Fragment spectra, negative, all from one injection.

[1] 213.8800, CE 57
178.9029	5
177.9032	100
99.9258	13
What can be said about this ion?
Likely inorganic or metal-containing ion. Estimated probability 0.80. Retention 7.3 min.

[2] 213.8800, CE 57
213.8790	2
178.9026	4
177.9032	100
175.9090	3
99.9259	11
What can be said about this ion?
Likely inorganic or metal-containing ion. Estimated probability 0.80. Retention 7.3 min.

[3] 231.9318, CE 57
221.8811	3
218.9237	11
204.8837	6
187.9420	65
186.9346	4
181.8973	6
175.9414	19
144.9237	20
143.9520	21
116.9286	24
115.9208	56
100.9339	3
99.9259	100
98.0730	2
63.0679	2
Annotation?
Likely inorganic or metal-containing ion. Estimated probability 0.80. Retention 7.3 min.

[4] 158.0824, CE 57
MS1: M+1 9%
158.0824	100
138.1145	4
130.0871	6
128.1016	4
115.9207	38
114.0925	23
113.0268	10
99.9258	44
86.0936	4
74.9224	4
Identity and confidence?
Likely inorganic or metal-containing ion. Estimated probability 0.80. Retention 7.3 min.

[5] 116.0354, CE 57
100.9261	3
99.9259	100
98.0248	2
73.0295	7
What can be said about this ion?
Composition C4H6NO3-; not identified further. Much of the strong signal is not assigned to this ion. The spectrum may be mixed. Retention 7.3 min.

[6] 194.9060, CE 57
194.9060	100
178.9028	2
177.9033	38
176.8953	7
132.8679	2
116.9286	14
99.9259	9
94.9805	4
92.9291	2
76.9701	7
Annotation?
Likely inorganic or metal-containing ion. Estimated probability 0.80. Retention 7.3 min.

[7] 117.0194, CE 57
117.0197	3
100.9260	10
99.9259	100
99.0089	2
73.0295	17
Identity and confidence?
Composition C4H5O4-; not identified further. The spectrum may be mixed. Retention 7.3 min.

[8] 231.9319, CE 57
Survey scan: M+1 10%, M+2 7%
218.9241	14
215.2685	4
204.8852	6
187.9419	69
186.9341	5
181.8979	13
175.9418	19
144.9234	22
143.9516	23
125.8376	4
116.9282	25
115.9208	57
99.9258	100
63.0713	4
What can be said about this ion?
Likely inorganic or metal-containing ion. Estimated probability 0.80. Retention 7.2 min.

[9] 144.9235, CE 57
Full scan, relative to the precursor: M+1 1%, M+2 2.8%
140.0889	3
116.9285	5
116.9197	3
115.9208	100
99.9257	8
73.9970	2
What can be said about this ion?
Likely inorganic or metal-containing ion. Estimated probability 0.80. Retention 7.4 min.

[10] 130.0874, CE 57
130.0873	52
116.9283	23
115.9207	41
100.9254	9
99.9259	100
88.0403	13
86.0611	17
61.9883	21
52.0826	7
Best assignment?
Best ion formula, uncertain: C6H12NO2-. Much of the strong signal is not assigned to this ion. The spectrum may be mixed. Retention 7.3 min.

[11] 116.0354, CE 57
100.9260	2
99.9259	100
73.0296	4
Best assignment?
Composition C4H6NO3-; not identified further. Much of the strong signal is not assigned to this ion. The spectrum may be mixed. Retention 7.4 min.

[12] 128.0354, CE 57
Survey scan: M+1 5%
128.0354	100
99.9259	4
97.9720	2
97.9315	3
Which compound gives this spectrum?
Best ion formula, uncertain: C5H6NO3-. Retention 7.4 min.

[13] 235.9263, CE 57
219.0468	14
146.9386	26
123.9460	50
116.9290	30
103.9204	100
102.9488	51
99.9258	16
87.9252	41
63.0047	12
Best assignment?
Likely inorganic or metal-containing ion. Estimated probability 0.80. Retention 7.3 min.

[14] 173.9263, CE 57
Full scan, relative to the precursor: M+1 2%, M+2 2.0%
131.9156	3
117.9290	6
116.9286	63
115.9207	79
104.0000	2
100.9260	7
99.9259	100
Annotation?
Likely metal adduct ion. Estimated probability 0.86. Retention 7.3 min.

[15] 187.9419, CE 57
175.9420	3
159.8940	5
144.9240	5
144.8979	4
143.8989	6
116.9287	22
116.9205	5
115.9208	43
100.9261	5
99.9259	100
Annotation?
Likely inorganic or metal-containing ion. Estimated probability 0.80. Retention 7.4 min.

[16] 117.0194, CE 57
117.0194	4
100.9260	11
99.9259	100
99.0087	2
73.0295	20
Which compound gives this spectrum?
Composition C4H5O4-; not identified further. The spectrum may be mixed. Retention 7.3 min.

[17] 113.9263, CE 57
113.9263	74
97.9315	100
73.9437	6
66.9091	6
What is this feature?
Likely inorganic or metal-containing ion. This scan alone may not settle the call. Estimated probability 0.78. Retention 7.3 min.

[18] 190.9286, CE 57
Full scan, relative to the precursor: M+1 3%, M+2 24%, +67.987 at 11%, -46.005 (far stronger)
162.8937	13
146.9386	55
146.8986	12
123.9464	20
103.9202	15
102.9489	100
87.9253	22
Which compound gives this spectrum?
Likely inorganic or metal-containing ion. Estimated probability 0.80. Retention 7.3 min.

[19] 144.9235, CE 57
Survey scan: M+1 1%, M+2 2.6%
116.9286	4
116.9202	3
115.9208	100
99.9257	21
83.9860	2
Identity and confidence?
Likely inorganic or metal-containing ion. Estimated probability 0.80. Retention 7.3 min.

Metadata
Organism listed for the study: Eggerthella lenta
Acquired on: Thermo Q Exactive HF hybrid Orbitrap
This injection: material: Bacterial culture supernatant; chromatography: HILIC; ACQUITY UPLC BEH Amide (150 x 2.1mm,1.7um); strain: 2243; time: 56; arg group: HR; sample: HR_2243_TP4i_3
Data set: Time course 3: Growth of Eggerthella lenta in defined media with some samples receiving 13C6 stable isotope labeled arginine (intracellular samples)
